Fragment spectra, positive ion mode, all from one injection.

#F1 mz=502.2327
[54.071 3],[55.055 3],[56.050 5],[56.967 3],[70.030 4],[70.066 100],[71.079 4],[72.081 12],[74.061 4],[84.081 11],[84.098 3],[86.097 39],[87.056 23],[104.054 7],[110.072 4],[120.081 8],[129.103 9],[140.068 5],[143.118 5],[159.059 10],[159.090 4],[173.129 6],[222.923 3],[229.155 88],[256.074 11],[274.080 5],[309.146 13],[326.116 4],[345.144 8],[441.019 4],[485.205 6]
C21H36N5O7S+; most likely C21H35N5O7S as [M+H]+. No structure assigned. Class: Polypeptides. Retention time: 173 s.
Annotated peaks: 326.116 = C14H20N3O4S+ (C7H16N2O3 lost); 309.146 = C15H21N2O5+ (C6H15N3O2S lost); 274.080 = C8H12N5O6+; 229.155 = C11H21N2O3+; 173.129 = C8H17N2O2+; 159.059 = C6H11N2OS+; 143.118 = C7H15N2O+; 129.103 = C6H13N2O+; 120.081 = C8H10N+; 110.072 = C5H8N3+; 104.054 = C4H10NS+; 87.056 = C3H7N2O+; 86.097 = C5H12N+; 84.081 = C5H10N+; 72.081 = C4H10N+; 70.066 = C4H8N+; 56.050 = C3H6N+

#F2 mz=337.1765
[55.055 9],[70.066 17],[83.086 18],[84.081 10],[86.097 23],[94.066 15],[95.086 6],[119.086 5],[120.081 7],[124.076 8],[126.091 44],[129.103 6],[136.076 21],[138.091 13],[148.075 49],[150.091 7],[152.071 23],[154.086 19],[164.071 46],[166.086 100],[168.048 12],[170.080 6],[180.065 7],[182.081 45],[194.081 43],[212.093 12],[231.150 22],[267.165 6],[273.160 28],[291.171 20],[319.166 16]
C17H25N2O5+; most likely C17H24N2O5 as [M+H]+. No structure assigned. Retention time: 174 s.
Annotated peaks: 319.166 = C17H23N2O4+ (H2O lost); 291.171 = C16H23N2O3+ (CH2O2 lost); 273.160 = C16H21N2O2+ (CH2O2 + H2O lost); 231.150 = C14H19N2O+ (C3H6O4 lost); 212.093 = C10H14NO4+ (C7H11NO lost); 194.081 = C10H12NO3+ (C7H13NO2 lost); 182.081 = C9H12NO3+ (C8H13NO2 lost); 180.065 = C9H10NO3+ (C8H15NO2 lost); 166.086 = C9H12NO2+ (C8H13NO3 lost); 164.071 = C9H10NO2+ (C8H15NO3 lost); 154.086 = C8H12NO2+ (C9H13NO3 lost); 152.071 = C8H10NO2+ (C9H15NO3 lost); 150.091 = C9H12NO+ (C8H13NO4 lost); 148.075 = C9H10NO+ (C8H15NO4 lost); 138.091 = C8H12NO+ (C9H13NO4 lost); 136.076 = C8H10NO+; 129.103 = C6H13N2O+; 126.091 = C7H12NO+; 124.076 = C7H10NO+; 120.081 = C8H10N+; 119.086 = C9H11+; 95.086 = C7H11+; 94.066 = C6H8N+; 86.097 = C5H12N+; 84.081 = C5H10N+; 83.086 = C6H11+; 70.066 = C4H8N+; 55.055 = C4H7+

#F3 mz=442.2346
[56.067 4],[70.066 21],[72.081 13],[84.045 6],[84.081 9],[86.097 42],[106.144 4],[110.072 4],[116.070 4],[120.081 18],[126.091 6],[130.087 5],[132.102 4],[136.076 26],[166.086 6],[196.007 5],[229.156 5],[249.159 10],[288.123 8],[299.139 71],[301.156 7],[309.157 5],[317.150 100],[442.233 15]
Small ions: 130.087 C6H12NO2+, 126.091 C7H12NO+, 120.081 C8H10N+, 86.097 C5H12N+, 84.081 C5H10N+, 84.045 C4H6NO+, 72.081 C4H10N+, 70.066 C4H8N+. Often a marker: 120.081 (phenylalanine immonium), 86.097 (leucine or isoleucine immonium), 70.066 (proline immonium); isomers are possible. Ranked ion formulas (unconfirmed): C24H32N3O5+ 0.09. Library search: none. Retention time: 176 s.

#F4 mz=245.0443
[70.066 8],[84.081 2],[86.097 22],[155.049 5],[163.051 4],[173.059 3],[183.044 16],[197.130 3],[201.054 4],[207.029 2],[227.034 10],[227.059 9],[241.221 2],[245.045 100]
Mass differences fit H2O to 227.034, CO2 to 201.054. Small ions: 84.081 C5H10N+, 70.066 C4H8N+. Often a marker: 70.066 (proline immonium); isomers are possible. No formula scored well. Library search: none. Retention time: 176 s.

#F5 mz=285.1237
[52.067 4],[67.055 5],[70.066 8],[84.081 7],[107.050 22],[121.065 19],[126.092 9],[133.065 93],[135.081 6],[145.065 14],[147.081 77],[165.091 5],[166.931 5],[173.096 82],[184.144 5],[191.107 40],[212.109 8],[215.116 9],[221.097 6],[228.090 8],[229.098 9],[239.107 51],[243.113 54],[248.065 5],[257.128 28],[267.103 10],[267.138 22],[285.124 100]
Best ion formula, uncertain: C16H17N2O3+. A better scan would help confirm this. Retention time: 175 s.
Annotated peaks: 285.124 = C16H17N2O3+ precursor; 257.128 = C15H17N2O2+ (CO lost); 243.113 = C14H15N2O2+ (C2H2O lost); 229.098 = C13H13N2O2+ (C3H4O lost); 191.107 = C12H15O2+ (C4H2N2O lost); 173.096 = C12H13O+ (C4H4N2O2 lost); 165.091 = C10H13O2+ (C6H4N2O lost); 147.081 = C10H11O+ (C6H6N2O2 lost); 145.065 = C10H9O+ (C6H8N2O2 lost); 135.081 = C9H11O+ (C7H6N2O2 lost); 133.065 = C9H9O+ (C7H8N2O2 lost); 126.092 = C7H12NO+ (C9H5NO2 lost); 121.065 = C8H9O+ (C8H8N2O2 lost); 107.050 = C7H7O+ (C9H10N2O2 lost); 84.081 = C5H10N+; 70.066 = C4H8N+; 67.055 = C5H7+

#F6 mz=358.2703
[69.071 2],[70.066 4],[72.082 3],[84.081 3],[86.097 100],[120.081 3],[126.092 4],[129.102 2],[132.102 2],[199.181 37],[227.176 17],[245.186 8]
C18H36N3O4+; most likely C18H35N3O4 as [M+H]+. No structure assigned. Retention time: 172 s.
Annotated peaks: 245.186 = C12H25N2O3+ (C6H11NO lost); 227.176 = C12H23N2O2+ (C6H13NO2 lost); 199.181 = C11H23N2O+ (C7H13NO3 lost); 86.097 = C5H12N+
Chance of each structure for C18H35N3O4 [M+H]+: Leu-leu-leu, CC(C)CC(N)C(=O)NC(CC(C)C)C(=O)NC(CC(C)C)C(=O)O: 15%; Ile-Ile-Ile, CCC(C)C(N)C(=O)NC(C(=O)NC(C(=O)O)C(C)CC)C(C)CC: 4%; something else: 81%

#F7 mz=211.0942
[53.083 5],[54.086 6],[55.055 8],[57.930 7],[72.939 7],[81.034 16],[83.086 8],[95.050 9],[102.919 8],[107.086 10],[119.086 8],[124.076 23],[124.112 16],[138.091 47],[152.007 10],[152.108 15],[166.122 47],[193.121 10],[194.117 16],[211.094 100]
Best ion formula, uncertain: C9H16NaO4+. A better scan would help confirm this. Retention time: 177 s.

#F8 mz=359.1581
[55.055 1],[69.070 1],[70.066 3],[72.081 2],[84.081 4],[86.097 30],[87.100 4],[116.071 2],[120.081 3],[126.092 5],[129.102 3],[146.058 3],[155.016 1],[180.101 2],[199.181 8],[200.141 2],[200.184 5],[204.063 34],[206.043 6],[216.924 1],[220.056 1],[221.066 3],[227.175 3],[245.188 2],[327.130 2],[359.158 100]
C17H24N2NaO5+; most likely C17H24N2O5 as [M+Na]+. No structure assigned. Retention time: 174 s.
Annotated peaks: 359.158 = C17H24N2NaO5+ precursor; 206.043 = C8H9NNaO4+ (C9H15NO lost); 204.063 = C9H11NNaO3+ (C8H13NO2 lost); 200.141 = C12H19NNa+ (C5H5NO5 lost); 180.101 = C8H15NNaO2+ (C9H9NO3 lost); 146.058 = C7H9NNaO+; 129.102 = C6H13N2O+; 126.092 = C7H12NO+; 120.081 = C8H10N+; 116.071 = C5H10NO2+; 86.097 = C5H12N+; 84.081 = C5H10N+; 72.081 = C4H10N+; 70.066 = C4H8N+

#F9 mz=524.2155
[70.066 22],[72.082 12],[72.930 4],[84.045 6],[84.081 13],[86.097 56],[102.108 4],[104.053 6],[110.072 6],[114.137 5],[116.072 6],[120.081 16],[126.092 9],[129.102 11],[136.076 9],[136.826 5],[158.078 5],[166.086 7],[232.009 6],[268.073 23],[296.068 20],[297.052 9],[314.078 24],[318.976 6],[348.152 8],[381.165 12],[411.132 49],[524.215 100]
C21H35N5NaO7S+; most likely C21H35N5O7S as [M+Na]+. No structure assigned. Class: Polypeptides. This ion alone may not settle the call. Retention time: 173 s.
Annotated peaks: 524.215 = C21H35N5NaO7S+ precursor; 166.086 = C9H12NO2+; 136.076 = C8H10NO+; 129.102 = C6H13N2O+; 126.092 = C7H12NO+; 120.081 = C8H10N+; 116.072 = C5H10NO2+; 110.072 = C5H8N3+; 104.053 = C4H10NS+; 86.097 = C5H12N+; 84.081 = C5H10N+; 84.045 = C4H6NO+; 72.082 = C4H10N+; 70.066 = C4H8N+

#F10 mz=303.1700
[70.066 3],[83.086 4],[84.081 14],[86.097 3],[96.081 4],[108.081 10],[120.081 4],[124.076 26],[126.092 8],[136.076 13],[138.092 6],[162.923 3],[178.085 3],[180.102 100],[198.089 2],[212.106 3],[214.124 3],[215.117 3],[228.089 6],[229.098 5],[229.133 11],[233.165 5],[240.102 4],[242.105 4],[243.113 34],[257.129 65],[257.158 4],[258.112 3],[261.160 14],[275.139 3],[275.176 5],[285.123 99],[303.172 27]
Best ion formula, uncertain: C17H23N2O3+. Retention time: 173 s.
Annotated peaks: 303.172 = C17H23N2O3+ precursor; 275.176 = C16H23N2O2+ (CO lost); 261.160 = C15H21N2O2+ (C2H2O lost); 257.129 = C15H17N2O2+ (C2H6O lost); 243.113 = C14H15N2O2+ (C3H8O lost); 240.102 = C15H14NO2+ (C2H9NO lost); 233.165 = C14H21N2O+ (C3H2O2 lost); 229.133 = C14H17N2O+ (C3H6O2 lost); 229.098 = C13H13N2O2+ (C4H10O lost); 180.102 = C10H14NO2+ (C7H9NO lost); 138.092 = C8H12NO+ (C9H11NO2 lost); 136.076 = C8H10NO+ (C9H13NO2 lost); 126.092 = C7H12NO+ (C10H11NO2 lost); 124.076 = C7H10NO+ (C10H13NO2 lost); 120.081 = C8H10N+ (C9H13NO3 lost); 108.081 = C7H10N+ (C10H13NO3 lost); 96.081 = C6H10N+; 84.081 = C5H10N+

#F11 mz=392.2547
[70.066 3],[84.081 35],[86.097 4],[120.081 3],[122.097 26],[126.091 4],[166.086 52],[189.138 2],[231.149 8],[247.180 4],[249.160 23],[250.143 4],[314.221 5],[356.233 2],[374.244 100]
Best ion formula, uncertain: C21H34N3O4+. This spectrum alone may not be enough to confirm it. Retention time: 170 s.
Annotated peaks: 374.244 = C21H32N3O3+ (H2O lost); 250.143 = C14H20NO3+ (C7H14N2O lost); 249.160 = C14H21N2O2+ (C7H13NO2 lost); 231.149 = C14H19N2O+ (C7H15NO3 lost); 166.086 = C9H12NO2+; 126.091 = C7H12NO+; 122.097 = C8H12N+; 84.081 = C5H10N+

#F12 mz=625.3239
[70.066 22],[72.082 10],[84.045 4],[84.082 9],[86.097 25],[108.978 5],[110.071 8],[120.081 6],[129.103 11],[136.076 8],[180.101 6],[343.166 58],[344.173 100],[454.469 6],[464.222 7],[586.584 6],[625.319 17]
Small ions: 136.076 C8H10NO+, 129.103 C6H13N2O+, 120.081 C8H10N+, 110.071 C5H8N3+, 86.097 C5H12N+, 84.082 C5H10N+, 72.082 C4H10N+, 70.066 C4H8N+. Often a marker: 86.097 (leucine or isoleucine immonium), 70.066 (proline immonium); isomers are possible. No formula scored well. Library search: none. Retention time: 177 s.

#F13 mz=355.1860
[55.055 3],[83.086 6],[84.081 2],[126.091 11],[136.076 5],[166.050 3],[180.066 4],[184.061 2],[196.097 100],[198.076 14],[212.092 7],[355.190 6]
Best ion formula, uncertain: C17H27N2O6+. This ion alone may not settle the call. Retention time: 172 s.
Annotated peaks: 355.190 = C17H27N2O6+ precursor; 212.092 = C10H14NO4+ (C7H13NO2 lost); 198.076 = C9H12NO4+ (C8H15NO2 lost); 196.097 = C10H14NO3+ (C7H13NO3 lost); 136.076 = C8H10NO+; 126.091 = C7H12NO+; 83.086 = C6H11+

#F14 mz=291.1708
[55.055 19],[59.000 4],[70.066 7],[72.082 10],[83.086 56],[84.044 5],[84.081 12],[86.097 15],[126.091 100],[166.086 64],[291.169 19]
Best ion formula, uncertain: C16H23N2O3+. Retention time: 171 s.
Annotated peaks: 291.169 = C16H23N2O3+ precursor; 166.086 = C9H12NO2+ (C7H11NO lost); 126.091 = C7H12NO+ (C9H11NO2 lost); 86.097 = C5H12N+; 84.081 = C5H10N+; 84.044 = C4H6NO+; 83.086 = C6H11+; 72.082 = C4H10N+; 70.066 = C4H8N+; 55.055 = C4H7+

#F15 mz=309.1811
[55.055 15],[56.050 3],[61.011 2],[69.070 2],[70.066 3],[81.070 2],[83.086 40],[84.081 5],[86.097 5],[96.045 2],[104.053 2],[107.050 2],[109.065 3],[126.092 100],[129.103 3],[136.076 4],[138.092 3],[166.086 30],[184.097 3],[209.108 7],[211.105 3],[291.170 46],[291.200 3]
The ion is C16H25N2O4+. A better scan would help confirm this. Retention time: 172 s.
Annotated peaks: 291.170 = C16H23N2O3+ (H2O lost); 209.108 = C14H13N2+ (C2H12O4 lost); 166.086 = C9H12NO2+ (C7H13NO2 lost); 126.092 = C7H12NO+ (C9H13NO3 lost); 86.097 = C5H12N+; 84.081 = C5H10N+; 83.086 = C6H11+; 55.055 = C4H7+

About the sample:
Source: Homo sapiens
MS platform: Q Exactive
Time: visit T2
Extract: methanol-water (1:1)
Treatment: anti-inflammatory diet
Clinical group: rheumatoid arthritis
Method: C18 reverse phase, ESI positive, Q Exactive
Material: feces
Study: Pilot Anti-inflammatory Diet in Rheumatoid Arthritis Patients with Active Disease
